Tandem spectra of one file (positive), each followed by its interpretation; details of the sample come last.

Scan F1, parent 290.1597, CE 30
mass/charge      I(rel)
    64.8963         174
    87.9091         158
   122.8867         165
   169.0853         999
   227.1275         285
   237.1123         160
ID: Best ion formula, uncertain: C13H24NO6+. Eluted at 164 s.
Annotated peaks: 237.1123 C13H17O4+ (loss of 2 H2O + NH3); 227.1275 C12H19O4+ (loss of CH5NO2); 169.0853 C9H13O3+

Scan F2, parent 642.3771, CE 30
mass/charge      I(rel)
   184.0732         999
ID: Best ion formula, uncertain: C33H57NO9P+. Eluted at 160 s.
Annotated peaks: 184.0732 C5H15NO4P+

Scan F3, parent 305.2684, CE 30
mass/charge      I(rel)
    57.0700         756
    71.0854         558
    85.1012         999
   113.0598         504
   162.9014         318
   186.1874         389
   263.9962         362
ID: Ion C17H37O4+, likely [M+H]+ of C17H36O4; structure open. Eluted at 161 s.
Chance of each structure for C17H36O4 [M+H]+: 2-[2-(2-undecoxyethoxy)ethoxy]ethanol, CCCCCCCCCCCOCCOCCOCCO 12%; 2-[2-[2-(8-methyldecoxy)ethoxy]ethoxy]ethanol, CCC(C)CCCCCCCOCCOCCOCCO 7%; none of these 81%
Annotated peaks: 113.0598 C6H9O2+; 85.1012 C6H13+; 71.0854 C5H11+; 57.0700 C4H9+

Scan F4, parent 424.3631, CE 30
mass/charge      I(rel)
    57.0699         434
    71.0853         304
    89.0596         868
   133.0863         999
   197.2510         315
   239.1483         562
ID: [M+NH4]+ of C22H46O6; a weak lead is Laureth-5, CCCCCCCCCCCCOCCOCCOCCOCCOCCO or something close to it. Likely class: Organooxygen compounds. The spectrum may be mixed. Eluted at 160 s.
Chance of each structure for C22H46O6 [M+NH4]+: Laureth-5, CCCCCCCCCCCCOCCOCCOCCOCCOCCO 66%; CCCCCC(C)CCCCCOCCOCCOCCOCCOCCO 7%; CCCCCCCCC(C)CCOCCOCCOCCOCCOCCO 6%; CCCCCCC(C)CCCCOCCOCCOCCOCCOCCO 3%; none of these 18%
Annotated peaks: 239.1483 C10H23O6+; 71.0853 C5H11+; 57.0699 C4H9+

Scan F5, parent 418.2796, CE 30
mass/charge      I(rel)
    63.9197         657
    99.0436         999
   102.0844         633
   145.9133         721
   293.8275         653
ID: Best ion formula, uncertain: C21H40NO7+. This scan alone may not settle the call. Some main peaks are unassigned, so the spectrum may be mixed. The spectrum may be mixed. Eluted at 162 s.

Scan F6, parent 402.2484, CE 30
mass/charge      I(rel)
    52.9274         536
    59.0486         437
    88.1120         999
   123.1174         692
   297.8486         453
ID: Best ion formula, uncertain: C20H36NO7+. The spectrum may be mixed. Eluted at 161 s.
Annotated peaks: 123.1174 C9H15+; 88.1120 C5H14N+; 59.0486 C3H7O+

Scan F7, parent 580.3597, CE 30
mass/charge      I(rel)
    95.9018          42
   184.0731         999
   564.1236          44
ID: A weak lead: PC 20:1;O, C28H54NO9P, [M+H]+. This scan alone may not settle the call. Eluted at 161 s.
Annotated peaks: 184.0731 C5H15NO4P+

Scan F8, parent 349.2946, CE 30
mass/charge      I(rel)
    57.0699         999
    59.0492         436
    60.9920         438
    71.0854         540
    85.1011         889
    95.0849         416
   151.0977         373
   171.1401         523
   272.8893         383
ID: Best ion formula, uncertain: C19H41O5+. Eluted at 160 s.
Annotated peaks: 95.0849 C7H11+; 85.1011 C6H13+; 71.0854 C5H11+; 60.9920 CHO3+; 59.0492 C3H7O+; 57.0699 C4H9+

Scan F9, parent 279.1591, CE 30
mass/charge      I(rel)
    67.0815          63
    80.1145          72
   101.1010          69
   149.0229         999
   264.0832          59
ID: Ion C16H23O4+, likely [M+H]+ of C16H22O4; structure open. Likely class: Benzene and substituted derivatives. The spectrum may be mixed. Eluted at 165 s.
Chance of each structure for C16H22O4 [M+H]+: Dibutyl phthalate, CCCCOC(=O)c1ccccc1C(=O)OCCCC 34%; Diisobutyl phthalate, CC(C)COC(=O)c1ccccc1C(=O)OCC(C)C 4%; Octyl hydrogen phthalate, CCCCCCCCOC(=O)c1ccccc1C(=O)O 4%; none of these 58%
Annotated peaks: 149.0229 C8H5O3+

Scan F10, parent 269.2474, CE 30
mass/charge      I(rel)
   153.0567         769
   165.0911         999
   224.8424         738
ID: Best ion formula, uncertain: C17H33O2+. Some main peaks are unassigned, so the spectrum may be mixed. The spectrum may be mixed. Eluted at 164 s.

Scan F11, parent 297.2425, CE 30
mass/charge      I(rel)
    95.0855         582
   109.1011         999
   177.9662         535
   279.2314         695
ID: Ion C18H33O3+, likely [M+H]+ of C18H32O3; structure open. The spectrum may be mixed. Eluted at 165 s.
Annotated peaks: 279.2314 C18H31O2+ (loss of H2O); 109.1011 C8H13+; 95.0855 C7H11+

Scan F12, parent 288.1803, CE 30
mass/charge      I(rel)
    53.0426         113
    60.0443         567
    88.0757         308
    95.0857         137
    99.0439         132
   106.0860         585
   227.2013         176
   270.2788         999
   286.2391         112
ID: Best ion formula, uncertain: C14H26NO5+. This scan alone may not settle the call. The spectrum may be mixed. Eluted at 161 s.
Annotated peaks: 106.0860 C4H12NO2+; 99.0439 C5H7O2+; 95.0857 C7H11+; 88.0757 C4H10NO+; 60.0443 C2H6NO+

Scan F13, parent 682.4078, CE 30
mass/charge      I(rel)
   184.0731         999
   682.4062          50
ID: Probably PS 30:4, C36H62NO10P, as [M+H-H2O]+. This scan alone may not settle the call. Eluted at 163 s.
Annotated peaks: 682.4062 precursor; 184.0731 C5H15NO4P+

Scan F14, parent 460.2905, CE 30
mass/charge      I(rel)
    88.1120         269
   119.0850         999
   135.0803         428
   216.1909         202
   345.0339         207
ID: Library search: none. Candidate ion formulas, none certain: C23H42NO8+ 0.66. Under C23H42NO8+: assigned ions: 135.0803 C9H11O+, 119.0850 C9H11+. The spectrum may be mixed. Eluted at 163 s.

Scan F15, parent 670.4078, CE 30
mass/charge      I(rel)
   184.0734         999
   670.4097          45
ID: Best ion formula, uncertain: C35H61NO9P+. Eluted at 162 s.
Annotated peaks: 670.4097 precursor; 184.0734 C5H15NO4P+

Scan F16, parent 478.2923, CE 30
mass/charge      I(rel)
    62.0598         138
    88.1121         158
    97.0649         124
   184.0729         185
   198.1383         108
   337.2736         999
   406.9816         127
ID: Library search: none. Formula: undetermined. Precursor loses C2H8NO4P to 337.2736. Low-mass fragments fit 97.0649 C6H9O+, 88.1121 C5H14N+, 62.0598 C2H8NO+. The spectrum may be mixed. Eluted at 164 s.

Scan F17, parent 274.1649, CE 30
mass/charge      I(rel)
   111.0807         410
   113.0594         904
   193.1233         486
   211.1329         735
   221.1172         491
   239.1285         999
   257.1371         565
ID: Ion C13H24NO5+, likely [M+NH4]+ of C13H20O5; structure open. Eluted at 163 s.
Chance of each structure for C13H20O5 [M+NH4]+: CC1CC(C)(C2OC(=O)C(C)C(O)C2C)OC1=O 19%; CC(=O)C1(C)CC2(O)CC(C)(C(C)=O)OC2(C)O1 8%; none of these 73%
Annotated peaks: 257.1371 C13H21O5+ (loss of NH3); 221.1172 C13H17O3+ (loss of 2 H2O + NH3); 211.1329 C12H19O3+ (loss of CH5NO2); 113.0594 C6H9O2+; 111.0807 C7H11O+

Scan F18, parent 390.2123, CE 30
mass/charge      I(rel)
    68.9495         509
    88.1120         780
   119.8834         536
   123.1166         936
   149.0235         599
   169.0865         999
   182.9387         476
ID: Best ion formula, uncertain: C18H32NO8+. This scan alone may not settle the call. The spectrum may be mixed. Eluted at 160 s.
Annotated peaks: 169.0865 C9H13O3+; 149.0235 C8H5O3+; 123.1166 C9H15+; 88.1120 C5H14N+

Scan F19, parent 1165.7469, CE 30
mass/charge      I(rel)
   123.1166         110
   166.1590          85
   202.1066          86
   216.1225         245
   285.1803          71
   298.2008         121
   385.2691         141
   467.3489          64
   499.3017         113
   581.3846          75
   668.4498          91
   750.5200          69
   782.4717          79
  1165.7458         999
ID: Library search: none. Formula: undetermined. Low-mass fragments fit 166.1590 C11H20N+, 123.1166 C9H15+. Eluted at 162 s.

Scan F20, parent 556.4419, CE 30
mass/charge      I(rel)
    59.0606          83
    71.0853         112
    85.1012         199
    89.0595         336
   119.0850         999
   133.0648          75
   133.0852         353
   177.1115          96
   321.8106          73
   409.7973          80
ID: Likely Octaethylene glycol monododecyl ether, CCCCCCCCCCCCOCCOCCOCCOCCOCCOCCOCCOCCO or a close isomer (C28H58O9, [M+NH4]+). Eluted at 163 s.
Chance of each structure for C28H58O9 [M+NH4]+: Octaethylene glycol monododecyl ether, CCCCCCCCCCCCOCCOCCOCCOCCOCCOCCOCCOCCO 77%; none of these 23%
Annotated peaks: 177.1115 C8H17O4+; 133.0852 C6H13O3+; 133.0648 C9H9O+; 119.0850 C9H11+; 89.0595 C4H9O2+; 85.1012 C6H13+; 71.0853 C5H11+

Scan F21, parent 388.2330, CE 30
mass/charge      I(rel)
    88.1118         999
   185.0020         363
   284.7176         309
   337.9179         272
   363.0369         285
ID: Best ion formula, uncertain: C19H34NO7+. This ion alone may not settle the call. Some main peaks are unassigned, so the spectrum may be mixed. The spectrum may be mixed. Eluted at 163 s.

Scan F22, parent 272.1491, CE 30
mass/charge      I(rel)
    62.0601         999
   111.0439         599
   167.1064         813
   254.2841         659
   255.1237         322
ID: Best ion formula, uncertain: C13H22NO5+. The spectrum may be mixed. Eluted at 163 s.
Annotated peaks: 167.1064 C10H15O2+; 111.0439 C6H7O2+

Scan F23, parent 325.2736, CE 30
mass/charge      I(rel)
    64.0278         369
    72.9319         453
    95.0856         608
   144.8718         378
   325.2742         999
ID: Best ion formula, uncertain: C20H37O3+. The spectrum may be mixed. Eluted at 160 s.

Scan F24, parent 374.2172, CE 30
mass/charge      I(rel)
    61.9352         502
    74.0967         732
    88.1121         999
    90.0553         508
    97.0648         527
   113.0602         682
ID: Best ion formula, uncertain: C18H32NO7+. This scan alone may not settle the call. The spectrum may be mixed. Eluted at 162 s.
Annotated peaks: 113.0602 C6H9O2+; 97.0648 C6H9O+; 90.0553 C3H8NO2+; 88.1121 C5H14N+; 74.0967 C4H12N+

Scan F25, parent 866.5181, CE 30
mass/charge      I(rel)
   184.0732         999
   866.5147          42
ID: Best ion formula, uncertain: C46H77NO12P+. Eluted at 160 s.
Chance of each structure for C46H76NO12P [M+H]+: CCC=CCC(O)C=CC=CC=CC=CC(O)C(O)CCCC(=O)OCC(COP(=O)([O-])OCC[N+](C)(C)C)OC(=O)CCCCCCCCc1oc(CCC)c(C)c1C 22%; CCC=CCC(O)C=CC=CC=CC=CC(O)C(O)CCCC(=O)OC(COC(=O)CCCCCCCCc1oc(CCC)c(C)c1C)COP(=O)([O-])OCC[N+](C)(C)C 20%; none of these 58%
Annotated peaks: 866.5147 precursor; 184.0732 C5H15NO4P+

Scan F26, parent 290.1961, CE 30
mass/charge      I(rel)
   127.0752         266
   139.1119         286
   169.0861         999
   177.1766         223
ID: Best ion formula, uncertain: C14H28NO5+. This scan alone may not settle the call. Some main peaks are unassigned, so the spectrum may be mixed. The spectrum may be mixed. Eluted at 162 s.

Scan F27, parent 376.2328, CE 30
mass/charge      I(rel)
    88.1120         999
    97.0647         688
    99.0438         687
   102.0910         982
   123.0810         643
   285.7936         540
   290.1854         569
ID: Composition C18H34NO7+; not identified further. This scan alone may not settle the call. Eluted at 164 s.
Annotated peaks: 123.0810 C8H11O+; 102.0910 C5H12NO+; 99.0438 C5H7O2+; 97.0647 C6H9O+; 88.1120 C5H14N+

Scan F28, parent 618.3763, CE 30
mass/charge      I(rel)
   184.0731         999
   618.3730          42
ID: Best ion formula, uncertain: C31H57NO9P+. Likely class: Glycerophospholipids. Eluted at 161 s.
Annotated peaks: 618.3730 precursor; 184.0731 C5H15NO4P+

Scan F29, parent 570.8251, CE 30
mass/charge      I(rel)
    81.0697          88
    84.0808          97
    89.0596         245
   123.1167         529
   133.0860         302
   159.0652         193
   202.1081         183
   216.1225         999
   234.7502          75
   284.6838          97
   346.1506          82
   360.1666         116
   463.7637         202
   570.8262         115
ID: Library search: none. Formula: undetermined. Low-mass fragments fit 159.0652 C7H11O4+, 133.0860 C6H13O3+, 123.1167 C9H15+, 89.0596 C4H9O2+, 84.0808 C5H10N+, 81.0697 C6H9+. The spectrum may be mixed. Eluted at 163 s.

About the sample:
Sample origin: Caenorhabditis elegans
MS platform: Thermo Orbitrap ID-X Tribrid
Study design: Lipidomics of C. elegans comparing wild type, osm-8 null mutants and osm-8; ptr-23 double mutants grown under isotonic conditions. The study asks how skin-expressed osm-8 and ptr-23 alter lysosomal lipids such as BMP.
Medium: NGM plates with OP50, 51 mM NaCl
Method: positive mode lipidomics, C18
Genotype: wild type
Time: day 1 adult
Material: whole worms (day 1 adults)
Title: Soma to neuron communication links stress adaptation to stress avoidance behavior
